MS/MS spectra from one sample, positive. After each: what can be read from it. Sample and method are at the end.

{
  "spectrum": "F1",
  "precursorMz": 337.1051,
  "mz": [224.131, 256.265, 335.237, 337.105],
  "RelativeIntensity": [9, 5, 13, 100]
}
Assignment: Ion formula probably C18H18NaO5+. This scan alone may not settle the call. Retention 756 s.

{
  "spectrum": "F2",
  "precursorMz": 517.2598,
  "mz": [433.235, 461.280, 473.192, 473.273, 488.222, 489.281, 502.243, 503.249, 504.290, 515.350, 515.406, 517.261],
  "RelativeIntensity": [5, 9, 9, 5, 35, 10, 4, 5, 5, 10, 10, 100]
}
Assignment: Ion formula probably C33H33N4O2+. Retention 707 s.

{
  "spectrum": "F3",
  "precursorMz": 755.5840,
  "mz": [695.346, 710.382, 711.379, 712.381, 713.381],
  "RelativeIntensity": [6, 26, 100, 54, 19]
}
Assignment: Ion formula probably C43H80NO9+. The selected precursor is its M+1 isotope peak. Retention 689 s.

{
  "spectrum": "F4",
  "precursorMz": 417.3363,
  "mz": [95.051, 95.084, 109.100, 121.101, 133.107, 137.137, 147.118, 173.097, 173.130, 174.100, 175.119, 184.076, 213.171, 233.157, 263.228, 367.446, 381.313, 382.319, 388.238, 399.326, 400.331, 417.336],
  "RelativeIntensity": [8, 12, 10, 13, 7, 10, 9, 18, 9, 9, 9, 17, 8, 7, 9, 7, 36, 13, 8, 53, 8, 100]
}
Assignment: Neutral losses: H2O to 399.326. Candidate ion formulas, none certain: C27H45O3+ (score 0.94, explains 43%). If C27H45O3+: main product ions: 399.326 C27H43O2+, 381.313 C27H41O+, 173.097 C12H13O+, 147.118 C11H15+, 121.101 C9H13+, 95.084 C7H11+, 95.051 C6H7O+. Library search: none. Retention 607 s.

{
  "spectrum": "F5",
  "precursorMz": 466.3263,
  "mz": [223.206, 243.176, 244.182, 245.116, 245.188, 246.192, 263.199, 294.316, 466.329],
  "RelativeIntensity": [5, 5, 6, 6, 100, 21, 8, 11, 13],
  "ion": ["C15H27O+", "C17H23O+", "", "", "C17H25O+", "", "", "C20H40N+", "C23H49NO6P+ precursor"]
}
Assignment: Ion formula probably C23H49NO6P+. This scan alone may not settle the call. Retention 501 s.

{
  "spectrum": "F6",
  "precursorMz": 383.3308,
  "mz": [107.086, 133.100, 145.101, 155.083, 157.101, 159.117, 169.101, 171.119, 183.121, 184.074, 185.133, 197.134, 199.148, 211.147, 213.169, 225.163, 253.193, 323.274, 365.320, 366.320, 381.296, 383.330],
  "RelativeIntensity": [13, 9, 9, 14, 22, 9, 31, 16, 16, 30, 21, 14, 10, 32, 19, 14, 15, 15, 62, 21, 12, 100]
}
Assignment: Neutral losses: H2O to 365.320. Candidate ion formulas, none certain: C27H43O+ (score 0.93, explains 58%). If C27H43O+: fragments: 365.320 C27H41+, 323.274 C24H35+, 225.163 C17H21+, 211.147 C16H19+, 199.148 C15H19+, 197.134 C15H17+, 185.133 C14H17+, 169.101 C13H13+, 159.117 C12H15+, 157.101 C12H13+, 145.101 C11H13+, 107.086 C8H11+. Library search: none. Retention 610 s.

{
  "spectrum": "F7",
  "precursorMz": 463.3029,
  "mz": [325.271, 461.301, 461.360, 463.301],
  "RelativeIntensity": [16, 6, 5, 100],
  "ion": ["C18H38NaO3+", "", "", "C25H44NaO6+ precursor"]
}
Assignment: Ion formula probably C25H44NaO6+. Retention 606 s.

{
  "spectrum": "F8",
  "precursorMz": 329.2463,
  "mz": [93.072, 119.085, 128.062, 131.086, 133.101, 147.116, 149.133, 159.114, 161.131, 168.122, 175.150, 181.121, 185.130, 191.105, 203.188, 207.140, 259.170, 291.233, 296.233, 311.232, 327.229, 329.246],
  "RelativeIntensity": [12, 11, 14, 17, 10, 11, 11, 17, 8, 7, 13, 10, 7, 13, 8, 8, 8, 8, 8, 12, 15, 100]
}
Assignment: Ion formula C22H33O2+; adduct and structure open. Retention 538 s.

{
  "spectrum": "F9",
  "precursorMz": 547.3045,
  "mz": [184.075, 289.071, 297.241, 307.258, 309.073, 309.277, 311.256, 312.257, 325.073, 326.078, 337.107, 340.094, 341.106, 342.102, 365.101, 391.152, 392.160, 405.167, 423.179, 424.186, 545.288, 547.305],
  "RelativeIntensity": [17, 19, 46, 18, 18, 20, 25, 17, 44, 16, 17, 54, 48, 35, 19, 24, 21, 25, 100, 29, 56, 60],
  "ion": ["", "C15H13O6+", "C18H33O3+", "", "", "", "C19H35O3+", "", "C18H13O6+", "", "C20H17O5+", "", "", "", "C21H17O6+", "C24H23O5+", "", "C25H25O5+", "C25H27O6+", "", "", "C34H43O6+ precursor"]
}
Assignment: Ion formula probably C34H43O6+. Retention 509 s.
Candidates for C34H42O6 [M+H]+, with the chance of each: 15% COc1cc2oc3cc(O)c(O)c(CC=C(C)CCC=C(C)C)c3c(=O)c2c(O)c1CC=C(C)CCC=C(C)C; 85% something else

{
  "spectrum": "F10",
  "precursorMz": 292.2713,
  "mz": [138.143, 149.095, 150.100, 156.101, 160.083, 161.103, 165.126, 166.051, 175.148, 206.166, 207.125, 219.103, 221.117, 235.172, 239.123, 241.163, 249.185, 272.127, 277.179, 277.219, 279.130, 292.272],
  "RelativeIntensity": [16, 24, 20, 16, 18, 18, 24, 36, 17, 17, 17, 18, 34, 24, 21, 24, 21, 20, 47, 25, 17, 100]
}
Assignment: Ion formula probably C20H35O+. The selected precursor is its M+1 isotope peak. Retention 419 s.

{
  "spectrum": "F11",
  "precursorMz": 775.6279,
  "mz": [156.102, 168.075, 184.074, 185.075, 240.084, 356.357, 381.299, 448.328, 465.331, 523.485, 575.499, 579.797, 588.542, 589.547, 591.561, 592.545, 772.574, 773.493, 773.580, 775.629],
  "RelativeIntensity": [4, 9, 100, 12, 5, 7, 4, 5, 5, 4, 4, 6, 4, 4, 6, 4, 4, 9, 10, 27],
  "ion": ["C8H14NO2+", "", "C5H15NO4P+", "", "", "", "", "", "C24H50O6P+", "C32H63N2O3+", "", "", "", "C34H74N2O3P+", "", "", "", "", "", "C43H88N2O7P+ precursor"]
}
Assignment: Ion C43H88N2O7P+, likely [M+NH4]+ of C43H84NO7P; structure open. Retention 599 s.

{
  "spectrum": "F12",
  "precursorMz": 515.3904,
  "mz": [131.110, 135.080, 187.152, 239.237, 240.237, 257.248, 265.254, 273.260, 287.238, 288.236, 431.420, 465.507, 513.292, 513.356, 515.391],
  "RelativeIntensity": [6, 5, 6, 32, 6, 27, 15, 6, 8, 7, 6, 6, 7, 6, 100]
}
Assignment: Candidate ion formulas, none certain: C33H55O2S+ (score 0.13, explains 58%). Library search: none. Retention 578 s.

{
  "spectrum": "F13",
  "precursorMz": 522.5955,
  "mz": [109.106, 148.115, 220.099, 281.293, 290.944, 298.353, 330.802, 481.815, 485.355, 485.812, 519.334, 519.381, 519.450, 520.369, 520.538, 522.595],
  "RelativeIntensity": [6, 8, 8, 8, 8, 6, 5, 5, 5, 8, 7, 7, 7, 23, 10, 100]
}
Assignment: Ion formula probably C36H76N+. This scan alone may not settle the call. Retention 670 s.

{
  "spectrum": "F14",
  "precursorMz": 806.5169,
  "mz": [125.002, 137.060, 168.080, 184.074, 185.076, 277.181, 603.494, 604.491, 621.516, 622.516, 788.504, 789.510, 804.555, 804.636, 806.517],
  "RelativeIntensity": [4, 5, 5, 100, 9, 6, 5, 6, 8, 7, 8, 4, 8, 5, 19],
  "ion": ["", "C8H9O2+", "C12H10N+", "C5H15NO4P+", "", "C17H25O3+", "C38H68O3P+", "", "", "C34H73NO6P+", "C41H75NO11P+ (loss of H2O)", "", "", "", "C41H77NO12P+ precursor"]
}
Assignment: Ion formula probably C41H77NO12P+. This scan alone may not settle the call. Retention 595 s.

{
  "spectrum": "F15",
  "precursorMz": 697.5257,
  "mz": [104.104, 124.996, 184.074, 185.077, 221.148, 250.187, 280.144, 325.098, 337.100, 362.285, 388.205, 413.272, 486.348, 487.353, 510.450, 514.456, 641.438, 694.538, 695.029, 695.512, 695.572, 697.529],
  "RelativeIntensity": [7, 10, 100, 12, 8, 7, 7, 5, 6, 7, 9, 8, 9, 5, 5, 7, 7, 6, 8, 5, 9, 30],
  "ion": ["", "", "C5H15NO4P+", "", "", "", "", "", "", "", "", "", "", "C27H52O5P+", "", "", "", "", "", "", "", "C39H74N2O6P+ precursor"]
}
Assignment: Ion C39H74N2O6P+, likely [M+H]+ of C39H73N2O6P; structure open. Retention 633 s.

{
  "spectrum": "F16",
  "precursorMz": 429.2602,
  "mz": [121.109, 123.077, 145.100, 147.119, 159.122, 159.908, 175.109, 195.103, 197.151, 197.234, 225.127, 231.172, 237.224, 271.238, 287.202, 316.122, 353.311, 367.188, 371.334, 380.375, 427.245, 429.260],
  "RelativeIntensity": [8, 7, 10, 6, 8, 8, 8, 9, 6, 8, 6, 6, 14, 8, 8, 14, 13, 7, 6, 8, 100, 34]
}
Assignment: Candidate ion formulas, none certain: C24H38NaO5+ (score 0.23, explains 64%); C21H37N2O7+ (score 0.10, explains 60%). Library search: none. Retention 538 s.

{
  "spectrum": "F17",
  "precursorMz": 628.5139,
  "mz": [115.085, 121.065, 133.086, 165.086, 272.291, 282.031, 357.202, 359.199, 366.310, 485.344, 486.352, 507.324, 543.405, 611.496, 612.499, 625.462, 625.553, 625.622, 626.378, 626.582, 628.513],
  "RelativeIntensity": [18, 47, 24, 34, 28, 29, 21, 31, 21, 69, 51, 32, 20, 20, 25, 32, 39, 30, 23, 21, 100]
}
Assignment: Ion formula probably C36H70NO7+. Retention 654 s.

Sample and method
Organism or sample type: Tunicata
Mass spectrometer: Bruker Maxis qTOF
Preparation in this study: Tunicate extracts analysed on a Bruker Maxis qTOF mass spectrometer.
Method: Bruker Maxis qTOF
Setting: South Africa marine collection
Material: tunicate extract
Study: South African Tunicate Collection
Tags: Tunicates
Accession: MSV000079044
